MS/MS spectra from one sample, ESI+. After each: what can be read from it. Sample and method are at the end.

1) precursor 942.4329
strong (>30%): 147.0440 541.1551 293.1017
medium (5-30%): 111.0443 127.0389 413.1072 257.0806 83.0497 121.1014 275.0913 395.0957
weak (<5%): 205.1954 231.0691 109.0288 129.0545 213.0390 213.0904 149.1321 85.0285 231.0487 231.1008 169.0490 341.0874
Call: Tentative composition C45H68NO20+. Retention 6.0 min.
Assigned peaks: 83.0497 C5H7O+; 109.0288 C6H5O2+; 111.0443 C6H7O2+; 121.1014 C9H13+; 127.0389 C6H7O3+; 147.0440 C9H7O2+; 205.1954 C15H25+; 257.0806 C15H13O4+; 275.0913 C15H15O5+; 293.1017 C15H17O6+; 413.1072 C18H21O11+; 541.1551 C24H29O14+

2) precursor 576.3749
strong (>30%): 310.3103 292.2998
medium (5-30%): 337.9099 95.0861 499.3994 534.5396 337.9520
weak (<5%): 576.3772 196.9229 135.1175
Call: Ranked ion formulas (unconfirmed): C29H54NO10+, score 0.72. Under C29H54NO10+: fragment formulas: 310.3103 C20H40NO+, 292.2998 C20H38N+, 95.0861 C7H11+. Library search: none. Retention 6.0 min.

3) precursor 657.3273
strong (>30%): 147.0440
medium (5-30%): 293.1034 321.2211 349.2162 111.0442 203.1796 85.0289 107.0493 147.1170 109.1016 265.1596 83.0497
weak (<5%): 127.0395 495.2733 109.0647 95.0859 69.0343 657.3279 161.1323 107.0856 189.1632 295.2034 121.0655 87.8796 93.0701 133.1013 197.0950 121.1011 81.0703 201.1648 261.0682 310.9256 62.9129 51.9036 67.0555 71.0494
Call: Ranked ion formulas (unconfirmed): C36H49O11+, score 0.76. Top candidate: [M+H]+ of C36H48O11. Under C36H49O11+: fragments: 495.2733 C30H39O6+, 349.2162 C24H29O2+, 321.2211 C23H29O+, 293.1034 C15H17O6+, 265.1596 C19H21O+, 203.1796 C15H23+, 147.1170 C11H15+, 147.0440 C9H7O2+, 127.0395 C6H7O3+, 111.0442 C6H7O2+, 109.1016 C8H13+, 109.0647 C7H9O+, 107.0493 C7H7O+, 95.0859 C7H11+, 85.0289 C4H5O2+, 83.0497 C5H7O+, 69.0343 C4H5O+. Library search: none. Retention 6.1 min.

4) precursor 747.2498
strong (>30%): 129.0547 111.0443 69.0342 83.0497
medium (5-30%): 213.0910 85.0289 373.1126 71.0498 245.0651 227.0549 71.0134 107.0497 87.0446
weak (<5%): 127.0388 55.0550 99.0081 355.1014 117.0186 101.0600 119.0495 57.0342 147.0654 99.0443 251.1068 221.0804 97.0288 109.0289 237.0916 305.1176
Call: Ranked ion formulas (unconfirmed): C36H43O17+, score 0.81. Top candidate: [M+H]+ of C36H42O17. Under C36H43O17+: assigned ions: 373.1126 C16H21O10+, 245.0651 C10H13O7+, 227.0549 C10H11O6+, 213.0910 C14H13O2+, 129.0547 C6H9O3+, 127.0388 C6H7O3+, 111.0443 C6H7O2+, 107.0497 C7H7O+, 99.0081 C4H3O3+, 87.0446 C4H7O2+, 85.0289 C4H5O2+, 83.0497 C5H7O+, 71.0498 C4H7O+, 71.0134 C3H3O2+, 69.0342 C4H5O+, 55.0550 C4H7+. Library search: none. Retention 6.4 min.

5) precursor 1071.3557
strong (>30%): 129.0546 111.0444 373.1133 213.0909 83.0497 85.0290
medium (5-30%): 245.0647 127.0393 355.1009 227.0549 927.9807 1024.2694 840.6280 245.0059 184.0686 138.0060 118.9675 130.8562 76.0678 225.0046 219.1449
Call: Tentative composition C48H63O27+. Retention 6.4 min.
Assigned peaks: 83.0497 C5H7O+; 85.0290 C4H5O2+; 111.0444 C6H7O2+; 127.0393 C6H7O3+; 129.0546 C6H9O3+; 213.0909 C14H13O2+; 225.0046 C9H5O7+; 227.0549 C10H11O6+; 373.1133 C16H21O10+

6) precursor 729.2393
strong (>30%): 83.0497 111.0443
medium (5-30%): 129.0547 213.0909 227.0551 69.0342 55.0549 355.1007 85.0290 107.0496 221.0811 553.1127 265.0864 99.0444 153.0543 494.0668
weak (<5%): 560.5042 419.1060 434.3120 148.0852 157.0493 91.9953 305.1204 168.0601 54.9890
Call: Tentative composition C36H41O16+. Retention 6.4 min.
Assigned peaks: 55.0549 C4H7+; 69.0342 C4H5O+; 83.0497 C5H7O+; 85.0290 C4H5O2+; 99.0444 C5H7O2+; 107.0496 C7H7O+; 111.0443 C6H7O2+; 129.0547 C6H9O3+; 153.0543 C8H9O3+; 157.0493 C7H9O4+; 213.0909 C14H13O2+; 221.0811 C12H13O4+; 227.0551 C10H11O6+; 265.0864 C17H13O3+; 419.1060 C13H23O15+

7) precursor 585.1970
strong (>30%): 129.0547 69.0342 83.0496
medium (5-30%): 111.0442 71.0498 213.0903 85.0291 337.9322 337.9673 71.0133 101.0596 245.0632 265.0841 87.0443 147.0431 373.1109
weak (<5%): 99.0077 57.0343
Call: Tentative composition C30H33O12+. Retention 6.4 min.
Assigned peaks: 57.0343 C3H5O+; 69.0342 C4H5O+; 71.0133 C3H3O2+; 71.0498 C4H7O+; 83.0496 C5H7O+; 85.0291 C4H5O2+; 87.0443 C4H7O2+; 99.0077 C4H3O3+; 101.0596 C5H9O2+; 111.0442 C6H7O2+; 129.0547 C6H9O3+

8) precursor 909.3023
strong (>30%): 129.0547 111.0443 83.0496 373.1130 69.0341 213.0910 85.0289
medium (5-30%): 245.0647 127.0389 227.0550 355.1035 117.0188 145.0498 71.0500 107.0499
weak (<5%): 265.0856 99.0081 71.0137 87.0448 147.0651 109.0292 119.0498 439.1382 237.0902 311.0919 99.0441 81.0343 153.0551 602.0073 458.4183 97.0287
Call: Tentative composition C42H53O22+. Retention 6.4 min.
Assigned peaks: 69.0341 C4H5O+; 71.0500 C4H7O+; 83.0496 C5H7O+; 85.0289 C4H5O2+; 99.0081 C4H3O3+; 107.0499 C7H7O+; 111.0443 C6H7O2+; 117.0188 C4H5O4+; 127.0389 C6H7O3+; 129.0547 C6H9O3+; 145.0498 C6H9O4+; 213.0910 C14H13O2+; 227.0550 C10H11O6+; 265.0856 C17H13O3+; 355.1035 C16H19O9+; 373.1130 C16H21O10+

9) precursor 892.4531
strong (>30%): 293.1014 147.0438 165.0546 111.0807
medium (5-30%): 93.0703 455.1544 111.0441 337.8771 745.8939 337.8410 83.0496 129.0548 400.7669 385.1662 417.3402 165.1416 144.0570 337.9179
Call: Small ions: 111.0807 C7H11O+, 93.0703 C7H9+, 83.0496 C5H7O+. No confident formula. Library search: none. Retention 6.4 min.

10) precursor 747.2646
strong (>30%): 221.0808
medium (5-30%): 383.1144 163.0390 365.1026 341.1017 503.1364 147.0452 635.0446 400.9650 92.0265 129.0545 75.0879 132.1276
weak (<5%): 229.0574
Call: Ranked ion formulas (unconfirmed): C28H47N2O21+, score 0.31. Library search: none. Retention 6.5 min.

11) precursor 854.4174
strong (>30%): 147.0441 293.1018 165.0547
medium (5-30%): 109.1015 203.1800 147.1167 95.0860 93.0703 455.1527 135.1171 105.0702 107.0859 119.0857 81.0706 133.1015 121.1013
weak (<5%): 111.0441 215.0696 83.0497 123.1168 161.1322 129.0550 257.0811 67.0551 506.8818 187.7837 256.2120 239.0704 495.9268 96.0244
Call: Tentative composition C42H64NO17+. This ion alone may not settle the call. Retention 6.5 min.
Assigned peaks: 81.0706 C6H9+; 83.0497 C5H7O+; 93.0703 C7H9+; 95.0860 C7H11+; 105.0702 C8H9+; 107.0859 C8H11+; 109.1015 C8H13+; 111.0441 C6H7O2+; 119.0857 C9H11+; 121.1013 C9H13+; 133.1015 C10H13+; 135.1171 C10H15+; 147.0441 C9H7O2+; 147.1167 C11H15+; 165.0547 C9H9O3+; 203.1800 C15H23+; 293.1018 C15H17O6+; 455.1527 C31H21NO3+•

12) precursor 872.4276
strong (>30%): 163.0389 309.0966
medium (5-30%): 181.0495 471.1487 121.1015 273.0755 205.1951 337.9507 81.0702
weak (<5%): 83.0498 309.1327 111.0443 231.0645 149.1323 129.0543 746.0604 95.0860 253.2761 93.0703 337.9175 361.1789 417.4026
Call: Small ions: 121.1015 C9H13+, 81.0702 C6H9+. No confident formula. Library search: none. Retention 6.5 min.

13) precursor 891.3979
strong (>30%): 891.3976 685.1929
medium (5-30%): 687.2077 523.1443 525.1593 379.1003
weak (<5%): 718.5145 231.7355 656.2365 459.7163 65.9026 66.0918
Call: Composition C43H64NaO18+; not identified further. This ion alone may not settle the call. Retention 6.6 min.

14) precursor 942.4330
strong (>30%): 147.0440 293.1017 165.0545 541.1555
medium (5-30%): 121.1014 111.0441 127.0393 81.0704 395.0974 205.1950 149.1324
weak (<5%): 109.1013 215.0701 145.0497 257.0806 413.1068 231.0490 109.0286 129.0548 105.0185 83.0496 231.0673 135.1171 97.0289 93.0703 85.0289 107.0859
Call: Tentative composition C45H68NO20+. Retention 6.8 min.
Assigned peaks: 81.0704 C6H9+; 109.1013 C8H13+; 111.0441 C6H7O2+; 121.1014 C9H13+; 127.0393 C6H7O3+; 145.0497 C6H9O4+; 147.0440 C9H7O2+; 149.1324 C11H17+; 165.0545 C9H9O3+; 205.1950 C15H25+; 215.0701 C13H11O3+; 293.1017 C15H17O6+; 395.0974 C18H19O10+; 541.1555 C24H29O14+

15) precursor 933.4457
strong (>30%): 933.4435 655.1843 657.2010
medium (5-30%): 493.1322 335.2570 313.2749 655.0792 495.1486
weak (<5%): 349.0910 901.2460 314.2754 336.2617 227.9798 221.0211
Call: Tentative composition C46H70NaO18+. This ion alone may not settle the call. Retention 7.0 min.
Assigned peaks: 313.2749 C19H37O3+; 335.2570 C19H36NaO3+; 493.1322 C21H26NaO12+; 655.1843 C27H36NaO17+; 933.4435 precursor

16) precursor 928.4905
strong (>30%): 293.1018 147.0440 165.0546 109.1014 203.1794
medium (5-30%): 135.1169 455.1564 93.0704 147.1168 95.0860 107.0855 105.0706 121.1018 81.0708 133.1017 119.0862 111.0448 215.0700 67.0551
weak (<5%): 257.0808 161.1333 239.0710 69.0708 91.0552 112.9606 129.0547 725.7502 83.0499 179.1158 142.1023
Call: Tentative composition C46H74NO18+. Retention 7.0 min.
Assigned peaks: 67.0551 C5H7+; 81.0708 C6H9+; 93.0704 C7H9+; 95.0860 C7H11+; 105.0706 C8H9+; 107.0855 C8H11+; 109.1014 C8H13+; 111.0448 C6H7O2+; 119.0862 C9H11+; 121.1018 C9H13+; 133.1017 C10H13+; 135.1169 C10H15+; 147.0440 C9H7O2+; 147.1168 C11H15+; 165.0546 C9H9O3+; 203.1794 C15H23+; 215.0700 C13H11O3+; 257.0808 C15H13O4+; 293.1018 C15H17O6+; 455.1564 C21H27O11+

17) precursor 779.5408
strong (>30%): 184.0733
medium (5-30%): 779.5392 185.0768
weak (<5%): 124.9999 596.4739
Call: Probably PC 36:6, C44H76NO8P, as [M+H]+. What was isolated is the M+1 isotope of that ion. Retention 7.5 min.

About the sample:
Organism: Rhaphiolepis umbellata
Mass spectrometer: Orbitrap Fusion
This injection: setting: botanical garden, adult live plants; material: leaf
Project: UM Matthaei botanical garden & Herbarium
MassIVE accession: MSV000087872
